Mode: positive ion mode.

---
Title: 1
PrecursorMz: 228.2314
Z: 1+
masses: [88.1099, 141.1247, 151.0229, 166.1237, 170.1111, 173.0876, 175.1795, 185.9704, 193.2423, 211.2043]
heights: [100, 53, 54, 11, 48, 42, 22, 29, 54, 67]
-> Ion formula probably C14H30NO+. tR 18.9 min.

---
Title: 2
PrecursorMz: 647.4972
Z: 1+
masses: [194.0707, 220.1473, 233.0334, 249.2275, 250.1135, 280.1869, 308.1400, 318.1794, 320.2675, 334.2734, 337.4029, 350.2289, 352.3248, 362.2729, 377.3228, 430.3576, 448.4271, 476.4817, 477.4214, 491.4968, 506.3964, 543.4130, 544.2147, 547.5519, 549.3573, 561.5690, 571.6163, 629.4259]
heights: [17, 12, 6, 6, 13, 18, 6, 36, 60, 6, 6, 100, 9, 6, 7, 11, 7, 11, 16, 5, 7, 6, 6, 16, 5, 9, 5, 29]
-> C36H68N2NaO6+; most likely C36H68N2O6 as [M+Na]+. No structure assigned. This scan alone may not settle the call. Confidence 0.71. tR 18.4 min.

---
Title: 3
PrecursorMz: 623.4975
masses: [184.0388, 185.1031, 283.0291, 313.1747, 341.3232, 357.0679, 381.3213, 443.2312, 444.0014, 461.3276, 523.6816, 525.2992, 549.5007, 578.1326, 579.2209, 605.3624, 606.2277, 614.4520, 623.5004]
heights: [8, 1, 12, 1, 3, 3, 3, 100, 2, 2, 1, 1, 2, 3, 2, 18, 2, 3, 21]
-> Ion formula probably C36H67N2O6+. Another ion of the same compound would help confirm this. Some main peaks are unassigned, so the spectrum may be mixed. tR 19.0 min.

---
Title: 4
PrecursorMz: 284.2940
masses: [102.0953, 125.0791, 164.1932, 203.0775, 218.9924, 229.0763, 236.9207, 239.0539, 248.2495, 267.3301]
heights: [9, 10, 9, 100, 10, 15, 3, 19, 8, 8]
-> Ion formula probably C18H38NO+. Some main peaks are unassigned, so the spectrum may be mixed. tR 18.3 min.

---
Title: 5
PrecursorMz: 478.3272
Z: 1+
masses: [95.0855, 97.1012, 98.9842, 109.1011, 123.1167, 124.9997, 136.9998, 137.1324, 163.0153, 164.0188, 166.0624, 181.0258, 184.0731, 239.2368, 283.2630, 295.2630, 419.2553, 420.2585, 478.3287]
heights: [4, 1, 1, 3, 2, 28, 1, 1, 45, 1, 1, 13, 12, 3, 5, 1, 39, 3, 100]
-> Assigned ions: 419.2553 C21H40O6P+, 163.0153 C5H8O4P+, 124.9997 C2H6O4P+. Probably LPC O-16:2, C24H48NO6P, as [M+H]+. Confidence 0.72. tR 18.0 min.

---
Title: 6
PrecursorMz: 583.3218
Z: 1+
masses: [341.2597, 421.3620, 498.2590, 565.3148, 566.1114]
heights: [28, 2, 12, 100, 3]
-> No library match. Candidate ion formulas, none certain: C27H52O11P+ 0.58. The first would be C27H51O11P as [M+H]+. tR 18.7 min.

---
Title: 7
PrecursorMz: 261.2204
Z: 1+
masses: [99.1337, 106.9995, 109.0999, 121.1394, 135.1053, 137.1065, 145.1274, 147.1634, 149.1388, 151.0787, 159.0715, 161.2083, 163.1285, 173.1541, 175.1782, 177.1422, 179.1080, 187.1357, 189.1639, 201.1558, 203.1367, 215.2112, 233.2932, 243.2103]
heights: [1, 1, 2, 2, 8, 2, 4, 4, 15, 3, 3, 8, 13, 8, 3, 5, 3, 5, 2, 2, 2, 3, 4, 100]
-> Ion formula probably C18H29O+. Confidence 0.74. tR 18.7 min.

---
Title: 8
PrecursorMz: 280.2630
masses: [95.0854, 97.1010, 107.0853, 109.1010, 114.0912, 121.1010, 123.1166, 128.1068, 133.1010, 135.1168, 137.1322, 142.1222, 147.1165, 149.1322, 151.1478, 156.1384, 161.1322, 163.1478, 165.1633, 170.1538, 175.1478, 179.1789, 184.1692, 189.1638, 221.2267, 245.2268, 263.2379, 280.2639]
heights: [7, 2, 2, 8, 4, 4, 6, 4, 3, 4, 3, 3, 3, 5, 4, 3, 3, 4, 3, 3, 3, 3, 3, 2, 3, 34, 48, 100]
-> The ion is C18H34NO+. Class: Fatty Acyls. Confidence 1.00. tR 17.9 min.

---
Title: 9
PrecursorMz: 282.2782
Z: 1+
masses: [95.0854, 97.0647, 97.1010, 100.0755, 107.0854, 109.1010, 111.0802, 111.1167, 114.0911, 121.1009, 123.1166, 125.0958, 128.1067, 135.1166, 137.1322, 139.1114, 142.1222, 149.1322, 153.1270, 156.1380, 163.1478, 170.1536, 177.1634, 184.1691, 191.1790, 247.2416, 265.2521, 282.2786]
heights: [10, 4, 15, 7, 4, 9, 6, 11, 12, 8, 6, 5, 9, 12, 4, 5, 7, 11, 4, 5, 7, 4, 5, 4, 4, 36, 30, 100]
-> Fragment formulas: 265.2521 C18H33O+, 247.2416 C18H31+. A weak lead: FA 18:1 amide, C18H35NO, [M+H]+. Confidence 0.53. tR 18.8 min.

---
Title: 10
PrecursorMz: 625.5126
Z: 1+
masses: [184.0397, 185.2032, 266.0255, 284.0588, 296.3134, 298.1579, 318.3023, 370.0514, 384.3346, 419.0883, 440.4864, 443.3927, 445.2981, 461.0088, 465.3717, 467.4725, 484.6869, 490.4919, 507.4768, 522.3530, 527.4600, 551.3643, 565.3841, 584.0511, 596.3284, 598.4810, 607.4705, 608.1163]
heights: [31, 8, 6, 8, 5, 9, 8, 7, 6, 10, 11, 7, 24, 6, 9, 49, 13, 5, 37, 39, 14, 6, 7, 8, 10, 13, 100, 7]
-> Ion formula probably C36H69N2O6+. Another ion of the same compound would help confirm this. tR 18.5 min.

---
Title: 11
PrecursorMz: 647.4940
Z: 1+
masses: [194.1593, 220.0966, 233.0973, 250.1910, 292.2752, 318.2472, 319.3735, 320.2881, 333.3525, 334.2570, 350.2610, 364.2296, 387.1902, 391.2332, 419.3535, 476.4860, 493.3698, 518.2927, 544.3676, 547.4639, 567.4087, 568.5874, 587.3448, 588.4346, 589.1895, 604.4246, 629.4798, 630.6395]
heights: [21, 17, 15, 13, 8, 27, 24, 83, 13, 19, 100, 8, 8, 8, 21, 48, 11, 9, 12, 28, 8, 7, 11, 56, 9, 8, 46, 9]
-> Ion formula probably C36H68N2NaO6+. This scan alone may not settle the call. tR 17.4 min.

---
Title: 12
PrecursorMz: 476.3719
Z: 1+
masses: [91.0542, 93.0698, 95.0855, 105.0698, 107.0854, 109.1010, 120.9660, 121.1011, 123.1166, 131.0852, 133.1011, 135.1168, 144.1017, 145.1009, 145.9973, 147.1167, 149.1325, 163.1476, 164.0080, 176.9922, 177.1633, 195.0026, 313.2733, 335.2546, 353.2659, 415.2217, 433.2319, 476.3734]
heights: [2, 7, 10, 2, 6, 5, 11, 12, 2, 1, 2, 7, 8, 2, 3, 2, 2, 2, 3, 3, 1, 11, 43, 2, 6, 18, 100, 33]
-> Fragment formulas: 313.2733 C19H37O3+, 144.1017 C7H14NO2+, 121.1011 C9H13+, 95.0855 C7H11+. Ion formula probably C29H50NO4+. Some main peaks are unassigned, so the spectrum may be mixed. tR 18.6 min.

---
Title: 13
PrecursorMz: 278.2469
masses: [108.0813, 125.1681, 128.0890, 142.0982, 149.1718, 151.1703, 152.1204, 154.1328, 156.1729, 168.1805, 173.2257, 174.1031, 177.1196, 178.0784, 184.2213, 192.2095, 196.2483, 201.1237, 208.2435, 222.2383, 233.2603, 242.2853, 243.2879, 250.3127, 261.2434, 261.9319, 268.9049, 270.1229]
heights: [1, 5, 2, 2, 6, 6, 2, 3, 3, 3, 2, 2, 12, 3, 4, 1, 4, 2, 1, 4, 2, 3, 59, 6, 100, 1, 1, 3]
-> Ion formula probably C18H32NO+. tR 17.6 min.

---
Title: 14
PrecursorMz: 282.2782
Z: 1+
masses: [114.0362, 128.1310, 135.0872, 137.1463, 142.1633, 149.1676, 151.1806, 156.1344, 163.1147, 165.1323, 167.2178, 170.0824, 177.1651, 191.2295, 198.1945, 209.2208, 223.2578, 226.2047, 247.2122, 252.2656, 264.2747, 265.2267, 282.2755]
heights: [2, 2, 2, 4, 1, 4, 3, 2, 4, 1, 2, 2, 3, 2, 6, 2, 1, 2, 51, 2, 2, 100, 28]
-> Ion formula probably C18H36NO+. tR 17.8 min.

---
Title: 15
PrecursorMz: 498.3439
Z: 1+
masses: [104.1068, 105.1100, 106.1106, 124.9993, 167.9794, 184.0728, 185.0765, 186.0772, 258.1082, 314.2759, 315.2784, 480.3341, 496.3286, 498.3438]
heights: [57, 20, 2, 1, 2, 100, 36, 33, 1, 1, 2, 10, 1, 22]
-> Ion formula probably C24H51NO7P+. What was isolated is the M+2 isotope of that ion. Confidence 0.52. tR 18.0 min.

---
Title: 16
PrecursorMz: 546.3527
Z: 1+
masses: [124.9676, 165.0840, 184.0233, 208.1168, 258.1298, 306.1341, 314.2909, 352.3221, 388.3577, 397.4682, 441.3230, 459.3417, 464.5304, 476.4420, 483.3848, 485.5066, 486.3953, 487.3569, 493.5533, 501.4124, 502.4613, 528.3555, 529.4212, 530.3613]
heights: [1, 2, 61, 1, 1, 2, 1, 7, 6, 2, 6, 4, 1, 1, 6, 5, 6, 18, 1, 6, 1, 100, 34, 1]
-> The ion is C28H53NO7P+. This scan alone may not settle the call. Some main peaks are unassigned, so the spectrum may be mixed. tR 17.8 min.

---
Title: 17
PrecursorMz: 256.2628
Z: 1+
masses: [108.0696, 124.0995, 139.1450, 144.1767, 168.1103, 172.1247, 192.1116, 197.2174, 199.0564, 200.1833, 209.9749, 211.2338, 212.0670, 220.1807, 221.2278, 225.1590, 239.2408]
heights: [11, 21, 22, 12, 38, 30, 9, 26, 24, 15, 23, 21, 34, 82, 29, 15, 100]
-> Ion formula probably C16H34NO+. tR 17.5 min.

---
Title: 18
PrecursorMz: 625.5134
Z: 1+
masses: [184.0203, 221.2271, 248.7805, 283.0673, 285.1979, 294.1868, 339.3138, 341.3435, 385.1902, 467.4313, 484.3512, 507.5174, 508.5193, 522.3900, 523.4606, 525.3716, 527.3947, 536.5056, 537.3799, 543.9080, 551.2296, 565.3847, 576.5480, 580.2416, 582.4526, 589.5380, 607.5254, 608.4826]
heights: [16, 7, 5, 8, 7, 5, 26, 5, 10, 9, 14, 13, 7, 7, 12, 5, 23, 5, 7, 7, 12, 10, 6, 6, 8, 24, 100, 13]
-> Ion formula probably C36H69N2O6+. Another ion of the same compound would help confirm this. tR 17.5 min.

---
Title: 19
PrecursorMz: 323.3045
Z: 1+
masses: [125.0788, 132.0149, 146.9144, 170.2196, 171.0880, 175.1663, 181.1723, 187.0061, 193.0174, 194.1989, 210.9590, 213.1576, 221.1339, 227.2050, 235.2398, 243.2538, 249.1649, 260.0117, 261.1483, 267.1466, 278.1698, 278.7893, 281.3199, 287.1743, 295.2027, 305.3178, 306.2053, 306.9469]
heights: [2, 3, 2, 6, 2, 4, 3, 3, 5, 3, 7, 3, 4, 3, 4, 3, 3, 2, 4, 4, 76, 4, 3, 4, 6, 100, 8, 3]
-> The ion is C20H39N2O+. This scan alone may not settle the call. Some main peaks are unassigned, so the spectrum may be mixed. tR 17.7 min.

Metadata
Organism: Mus musculus
Acquired on: LTQ Orbitrap Velos
Material: brain cortex
Method: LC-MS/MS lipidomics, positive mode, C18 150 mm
Treatment: West Nile virus E218A mutant
Extract: MPLEx chloroform/methanol, lipid phase
Strain: C57BL/6J
Time: 6 days
Dataset: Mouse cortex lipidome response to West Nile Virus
